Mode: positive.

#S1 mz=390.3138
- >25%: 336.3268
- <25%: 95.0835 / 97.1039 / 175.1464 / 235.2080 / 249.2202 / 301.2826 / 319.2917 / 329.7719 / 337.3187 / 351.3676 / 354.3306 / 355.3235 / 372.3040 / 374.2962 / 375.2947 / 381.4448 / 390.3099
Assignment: Losses from the precursor: H2O to 372.3040. Observed at 9.3 min.

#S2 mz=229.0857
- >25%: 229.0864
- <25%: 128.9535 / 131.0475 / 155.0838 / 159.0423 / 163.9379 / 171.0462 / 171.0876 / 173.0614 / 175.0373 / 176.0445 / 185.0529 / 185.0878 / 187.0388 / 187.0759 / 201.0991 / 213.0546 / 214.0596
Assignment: Ion formula C14H13O3+; adduct and structure open. This scan alone may not settle the call. Observed at 9.3 min.

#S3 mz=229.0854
- >25%: 229.0849 [C14H13O3+ (precursor)]
- <25%: 130.0759 / 152.0553 / 157.0625 / 159.0442 [C10H7O2+ loss of C4H6O] / 165.0585 / 173.0586 [C11H9O2+ loss of C3H4O] / 173.0976 / 175.0403 [C10H7O3+ loss of C4H6] / 184.0536 / 195.0856 / 201.0579 / 208.0552 / 211.0811 / 213.0536 [C13H9O3+ loss of CH4] / 214.0616 / 214.1523 / 221.0468
Assignment: Tentative composition C14H13O3+. (p = 0.85). Observed at 9.2 min.
Possible structures (probability): Seselin, CC1(C)C=Cc2c(ccc3ccc(=O)oc23)O1 as [M+H]+, p=0.23 | Marmesin, CC(C)(O)C1Cc2cc3ccc(=O)oc3cc2O1 as [M+H-H2O]+, p=0.07 | something else, p=0.70

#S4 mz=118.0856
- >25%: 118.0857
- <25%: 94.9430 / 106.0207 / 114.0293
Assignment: Tentative composition C5H12NO2+. This scan alone may not settle the call. Observed at 9.1 min.

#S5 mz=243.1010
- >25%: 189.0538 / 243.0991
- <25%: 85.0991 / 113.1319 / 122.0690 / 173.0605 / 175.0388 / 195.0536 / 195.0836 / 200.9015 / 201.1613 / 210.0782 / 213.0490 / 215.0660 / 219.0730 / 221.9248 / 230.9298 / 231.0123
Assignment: Tentative composition C15H15O3+. Observed at 9.1 min.

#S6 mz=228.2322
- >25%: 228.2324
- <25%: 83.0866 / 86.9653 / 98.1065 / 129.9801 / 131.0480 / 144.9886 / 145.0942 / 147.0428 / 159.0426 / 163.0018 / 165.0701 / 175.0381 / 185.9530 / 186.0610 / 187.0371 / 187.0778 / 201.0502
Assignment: Tentative composition C14H30NO+. This scan alone may not settle the call. Observed at 9.4 min.

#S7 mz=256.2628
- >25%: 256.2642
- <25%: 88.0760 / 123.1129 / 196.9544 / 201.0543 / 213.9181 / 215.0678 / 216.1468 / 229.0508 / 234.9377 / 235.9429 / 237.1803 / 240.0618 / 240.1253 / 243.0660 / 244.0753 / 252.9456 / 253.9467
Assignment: Tentative composition C16H34NO+. Much of the strong signal is not assigned to this ion. Observed at 9.1 min.

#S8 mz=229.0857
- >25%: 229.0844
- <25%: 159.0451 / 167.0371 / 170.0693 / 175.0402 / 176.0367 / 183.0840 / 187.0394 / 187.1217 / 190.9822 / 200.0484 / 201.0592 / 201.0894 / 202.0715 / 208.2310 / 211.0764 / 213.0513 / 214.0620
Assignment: Ion formula C14H13O3+; adduct and structure open. Observed at 9.2 min.

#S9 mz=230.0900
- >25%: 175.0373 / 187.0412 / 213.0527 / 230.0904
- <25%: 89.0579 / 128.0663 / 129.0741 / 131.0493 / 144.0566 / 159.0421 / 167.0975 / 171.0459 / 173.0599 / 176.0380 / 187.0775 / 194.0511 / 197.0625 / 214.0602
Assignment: Ion C14H13O3+, likely [M+H]+ of C14H12O3; structure open. The selected precursor is its M+1 isotope peak. (p = 0.79). Observed at 9.0 min.

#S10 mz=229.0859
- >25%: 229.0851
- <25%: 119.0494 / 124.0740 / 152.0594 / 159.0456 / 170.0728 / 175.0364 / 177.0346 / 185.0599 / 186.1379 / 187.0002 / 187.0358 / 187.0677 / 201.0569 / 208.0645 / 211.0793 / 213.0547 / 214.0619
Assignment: Ion C14H13O3+, likely [M+H]+ of C14H12O3; structure open. Observed at 9.1 min.

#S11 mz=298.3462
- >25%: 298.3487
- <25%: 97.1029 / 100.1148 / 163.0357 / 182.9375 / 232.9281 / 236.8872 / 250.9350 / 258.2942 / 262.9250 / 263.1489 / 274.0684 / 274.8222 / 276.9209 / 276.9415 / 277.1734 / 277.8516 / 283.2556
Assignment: Tentative composition C20H44N+. This scan alone may not settle the call. Observed at 9.0 min.

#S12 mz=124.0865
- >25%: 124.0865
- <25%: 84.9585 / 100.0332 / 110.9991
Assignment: Ion formula C6H10N3+; adduct and structure open. This scan alone may not settle the call. Observed at 9.2 min.

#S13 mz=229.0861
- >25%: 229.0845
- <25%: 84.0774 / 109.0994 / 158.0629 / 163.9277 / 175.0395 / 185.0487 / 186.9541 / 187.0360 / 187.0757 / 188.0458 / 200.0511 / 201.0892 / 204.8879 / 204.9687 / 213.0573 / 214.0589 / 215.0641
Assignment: Ion formula C14H13O3+; adduct and structure open. Observed at 9.3 min.

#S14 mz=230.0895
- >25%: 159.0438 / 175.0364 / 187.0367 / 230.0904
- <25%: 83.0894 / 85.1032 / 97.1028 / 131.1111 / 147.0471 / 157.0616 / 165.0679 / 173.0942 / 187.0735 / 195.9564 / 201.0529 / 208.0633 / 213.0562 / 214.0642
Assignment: Tentative composition C14H13O3+. The selected precursor is its M+1 isotope peak. Observed at 9.0 min.

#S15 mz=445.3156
- >25%: 241.2153 [C15H29O2+]
- <25%: 187.0980 [C9H15O4+] / 242.2190 / 245.1352 / 335.2477 / 367.8633 / 390.2161 / 395.4462 / 401.4774 / 419.8461 / 427.3140
Assignment: Tentative composition C24H45O7+. Another ion of the same compound would help confirm this. (p = 0.71). Observed at 9.3 min.

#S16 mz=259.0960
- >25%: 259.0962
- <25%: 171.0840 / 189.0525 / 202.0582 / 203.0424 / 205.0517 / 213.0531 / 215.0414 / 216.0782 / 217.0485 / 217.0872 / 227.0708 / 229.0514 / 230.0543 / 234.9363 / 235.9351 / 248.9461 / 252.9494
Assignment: Tentative composition C15H15O4+. Observed at 9.0 min.

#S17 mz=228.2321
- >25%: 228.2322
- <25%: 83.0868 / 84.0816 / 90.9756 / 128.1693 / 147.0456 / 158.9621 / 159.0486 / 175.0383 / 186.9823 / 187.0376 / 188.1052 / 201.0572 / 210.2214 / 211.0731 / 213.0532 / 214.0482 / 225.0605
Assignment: Tentative composition C14H30NO+. This scan alone may not settle the call. Observed at 9.5 min.

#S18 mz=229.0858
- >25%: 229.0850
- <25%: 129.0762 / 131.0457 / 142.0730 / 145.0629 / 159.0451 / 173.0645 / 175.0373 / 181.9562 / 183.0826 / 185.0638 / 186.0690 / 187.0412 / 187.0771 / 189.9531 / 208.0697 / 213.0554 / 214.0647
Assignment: Ion formula C14H13O3+; adduct and structure open. This scan alone may not settle the call. Observed at 9.1 min.

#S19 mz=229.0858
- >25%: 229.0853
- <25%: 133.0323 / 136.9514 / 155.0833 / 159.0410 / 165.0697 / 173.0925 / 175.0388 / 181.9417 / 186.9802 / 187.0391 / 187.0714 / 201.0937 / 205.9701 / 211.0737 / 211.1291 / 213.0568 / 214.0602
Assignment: Ion formula C14H13O3+; adduct and structure open. Observed at 9.3 min.

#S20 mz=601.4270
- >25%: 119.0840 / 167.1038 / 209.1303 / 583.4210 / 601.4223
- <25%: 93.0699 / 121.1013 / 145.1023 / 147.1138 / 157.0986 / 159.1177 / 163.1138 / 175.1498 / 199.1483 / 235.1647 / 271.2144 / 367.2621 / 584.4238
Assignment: Tentative composition C40H57O4+. Observed at 9.5 min.

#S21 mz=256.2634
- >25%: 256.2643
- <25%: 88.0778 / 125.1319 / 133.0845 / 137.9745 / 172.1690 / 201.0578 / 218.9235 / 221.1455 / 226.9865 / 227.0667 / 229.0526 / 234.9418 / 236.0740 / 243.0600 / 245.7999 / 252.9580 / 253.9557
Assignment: Tentative composition C16H34NO+. Observed at 9.1 min.

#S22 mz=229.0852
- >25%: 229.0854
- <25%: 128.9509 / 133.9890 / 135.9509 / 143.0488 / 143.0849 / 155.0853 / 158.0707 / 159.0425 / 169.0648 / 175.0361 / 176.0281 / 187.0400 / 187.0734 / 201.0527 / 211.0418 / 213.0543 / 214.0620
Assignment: Ion formula C14H13O3+; adduct and structure open. Observed at 9.1 min.

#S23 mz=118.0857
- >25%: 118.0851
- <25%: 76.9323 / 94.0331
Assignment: Tentative composition C5H12NO2+. This scan alone may not settle the call. Observed at 9.1 min.

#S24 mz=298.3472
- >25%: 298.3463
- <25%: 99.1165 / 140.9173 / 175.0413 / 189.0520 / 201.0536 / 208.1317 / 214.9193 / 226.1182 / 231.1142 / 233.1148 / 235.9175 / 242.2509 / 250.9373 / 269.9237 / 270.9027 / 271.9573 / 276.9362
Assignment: Tentative composition C20H44N+. This scan alone may not settle the call. Much of the strong signal is not assigned to this ion. Observed at 9.0 min.

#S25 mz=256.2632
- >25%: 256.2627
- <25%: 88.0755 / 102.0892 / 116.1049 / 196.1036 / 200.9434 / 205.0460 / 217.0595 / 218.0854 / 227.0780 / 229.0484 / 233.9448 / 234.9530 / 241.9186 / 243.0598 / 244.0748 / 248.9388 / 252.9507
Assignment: Tentative composition C16H34NO+. Observed at 9.1 min.

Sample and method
Sample origin: Citrus sinensis
MS platform: maXis 4G
Preparation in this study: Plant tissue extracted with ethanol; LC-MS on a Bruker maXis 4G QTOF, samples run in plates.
Sample metadata: hlb disease rating: 2.5; strain: Ruby Red; genotype: rootstock: 897 (Cleo x Flying Dragon Trifoliate); material: Leaf; health: Survivor
Dataset: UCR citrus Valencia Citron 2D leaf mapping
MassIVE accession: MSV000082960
